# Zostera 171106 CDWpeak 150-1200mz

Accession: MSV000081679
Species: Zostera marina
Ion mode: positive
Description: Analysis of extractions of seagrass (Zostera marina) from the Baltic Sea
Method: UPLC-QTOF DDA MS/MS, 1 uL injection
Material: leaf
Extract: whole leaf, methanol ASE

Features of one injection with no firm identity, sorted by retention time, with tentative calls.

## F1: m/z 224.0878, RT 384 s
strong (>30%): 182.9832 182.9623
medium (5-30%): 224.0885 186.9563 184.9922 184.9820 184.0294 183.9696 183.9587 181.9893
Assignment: Reads as inorganic or metal-containing ion. Estimated probability 0.80.

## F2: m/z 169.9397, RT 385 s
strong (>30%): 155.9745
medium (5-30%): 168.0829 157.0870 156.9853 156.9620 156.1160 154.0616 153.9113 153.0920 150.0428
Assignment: Reads as inorganic or metal-containing ion. A better scan would help confirm this. Estimated probability 0.77.

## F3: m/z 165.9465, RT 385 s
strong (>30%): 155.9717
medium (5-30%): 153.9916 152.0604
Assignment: Reads as inorganic or metal-containing ion. A better scan would help confirm this. Estimated probability 0.72.

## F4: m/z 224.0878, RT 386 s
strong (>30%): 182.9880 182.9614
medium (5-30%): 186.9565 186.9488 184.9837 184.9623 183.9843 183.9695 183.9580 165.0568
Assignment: Reads as inorganic or metal-containing ion. Estimated probability 0.80.

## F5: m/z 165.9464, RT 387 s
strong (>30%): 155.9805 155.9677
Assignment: Reads as inorganic or metal-containing ion. A better scan would help confirm this. Estimated probability 0.75.

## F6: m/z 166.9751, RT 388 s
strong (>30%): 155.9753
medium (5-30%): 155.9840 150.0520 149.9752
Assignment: Reads as inorganic or metal-containing ion. Estimated probability 0.65.

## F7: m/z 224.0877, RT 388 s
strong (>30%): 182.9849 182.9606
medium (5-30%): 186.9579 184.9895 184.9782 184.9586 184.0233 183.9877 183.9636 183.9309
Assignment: Reads as inorganic or metal-containing ion. Estimated probability 0.80.

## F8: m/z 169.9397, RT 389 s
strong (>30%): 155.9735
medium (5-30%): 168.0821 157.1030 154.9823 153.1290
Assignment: Reads as inorganic or metal-containing ion. A better scan would help confirm this. Estimated probability 0.77.

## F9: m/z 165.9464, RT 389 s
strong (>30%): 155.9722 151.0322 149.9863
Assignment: Reads as inorganic or metal-containing ion. A better scan would help confirm this. Estimated probability 0.74.

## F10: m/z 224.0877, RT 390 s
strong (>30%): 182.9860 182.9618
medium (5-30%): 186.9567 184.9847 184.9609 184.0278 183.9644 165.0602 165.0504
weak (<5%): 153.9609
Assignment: Reads as inorganic or metal-containing ion. Estimated probability 0.80.

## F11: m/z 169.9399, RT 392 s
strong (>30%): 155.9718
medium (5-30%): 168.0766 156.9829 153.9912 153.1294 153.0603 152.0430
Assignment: Reads as inorganic or metal-containing ion. A better scan would help confirm this. Estimated probability 0.78.

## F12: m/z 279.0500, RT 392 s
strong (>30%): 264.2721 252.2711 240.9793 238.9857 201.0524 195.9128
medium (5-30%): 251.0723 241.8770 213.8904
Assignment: Reads as inorganic or metal-containing ion. A better scan would help confirm this. Estimated probability 0.76.

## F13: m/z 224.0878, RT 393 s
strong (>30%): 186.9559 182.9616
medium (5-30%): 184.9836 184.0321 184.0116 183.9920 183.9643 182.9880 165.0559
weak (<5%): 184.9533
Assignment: Reads as inorganic or metal-containing ion. Estimated probability 0.80.

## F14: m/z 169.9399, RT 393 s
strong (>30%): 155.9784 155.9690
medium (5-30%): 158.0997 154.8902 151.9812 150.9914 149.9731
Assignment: Reads as inorganic or metal-containing ion. Estimated probability 0.65.

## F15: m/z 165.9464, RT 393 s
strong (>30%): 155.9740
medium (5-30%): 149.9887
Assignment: Reads as inorganic or metal-containing ion. A better scan would help confirm this. Estimated probability 0.64.

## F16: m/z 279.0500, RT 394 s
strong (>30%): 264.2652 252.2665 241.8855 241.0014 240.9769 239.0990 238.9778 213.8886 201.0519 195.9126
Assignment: Reads as inorganic or metal-containing ion. A better scan would help confirm this. Estimated probability 0.71.

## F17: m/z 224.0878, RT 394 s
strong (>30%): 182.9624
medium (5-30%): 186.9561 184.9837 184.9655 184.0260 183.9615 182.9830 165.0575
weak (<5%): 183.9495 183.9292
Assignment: Reads as inorganic or metal-containing ion. Estimated probability 0.80.

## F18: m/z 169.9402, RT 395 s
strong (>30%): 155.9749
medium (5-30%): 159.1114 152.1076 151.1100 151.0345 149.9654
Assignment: Reads as inorganic or metal-containing ion. A better scan would help confirm this. Estimated probability 0.78.

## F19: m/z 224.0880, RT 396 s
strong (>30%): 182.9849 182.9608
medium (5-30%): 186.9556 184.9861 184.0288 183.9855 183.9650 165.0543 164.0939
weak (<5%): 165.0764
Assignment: Reads as inorganic or metal-containing ion. Estimated probability 0.80.

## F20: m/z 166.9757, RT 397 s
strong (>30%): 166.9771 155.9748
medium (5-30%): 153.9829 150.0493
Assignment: Reads as inorganic or metal-containing ion. A better scan would help confirm this. Estimated probability 0.71.

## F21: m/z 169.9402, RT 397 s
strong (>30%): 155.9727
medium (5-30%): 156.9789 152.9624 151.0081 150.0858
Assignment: Reads as inorganic or metal-containing ion. Estimated probability 0.65.

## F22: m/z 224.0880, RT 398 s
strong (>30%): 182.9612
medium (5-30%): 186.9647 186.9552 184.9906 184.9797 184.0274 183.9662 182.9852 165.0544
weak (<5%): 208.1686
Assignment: Reads as inorganic or metal-containing ion. Estimated probability 0.80.

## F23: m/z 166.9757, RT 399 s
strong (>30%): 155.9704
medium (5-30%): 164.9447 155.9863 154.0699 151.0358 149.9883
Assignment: Reads as inorganic or metal-containing ion. A better scan would help confirm this. Estimated probability 0.58.

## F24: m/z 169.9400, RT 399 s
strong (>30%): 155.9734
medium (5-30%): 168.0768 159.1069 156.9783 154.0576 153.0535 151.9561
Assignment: Reads as inorganic or metal-containing ion. Estimated probability 0.80.

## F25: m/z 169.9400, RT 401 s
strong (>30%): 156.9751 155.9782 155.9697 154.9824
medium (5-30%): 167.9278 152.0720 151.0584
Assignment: Reads as inorganic or metal-containing ion. Estimated probability 0.65.

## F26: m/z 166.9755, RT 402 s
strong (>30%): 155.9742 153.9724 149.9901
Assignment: Reads as inorganic or metal-containing ion. A better scan would help confirm this. Estimated probability 0.69.

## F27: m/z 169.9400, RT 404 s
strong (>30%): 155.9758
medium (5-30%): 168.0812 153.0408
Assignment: Reads as inorganic or metal-containing ion. A better scan would help confirm this. Estimated probability 0.78.

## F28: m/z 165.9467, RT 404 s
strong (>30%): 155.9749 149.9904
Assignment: Reads as inorganic or metal-containing ion. A better scan would help confirm this. Estimated probability 0.69.

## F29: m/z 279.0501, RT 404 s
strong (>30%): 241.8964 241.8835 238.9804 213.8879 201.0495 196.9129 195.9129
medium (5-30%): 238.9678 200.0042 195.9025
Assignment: Reads as inorganic or metal-containing ion. Estimated probability 0.80.

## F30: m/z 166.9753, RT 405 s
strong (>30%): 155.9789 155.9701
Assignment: Reads as inorganic or metal-containing ion. A better scan would help confirm this. Estimated probability 0.76.
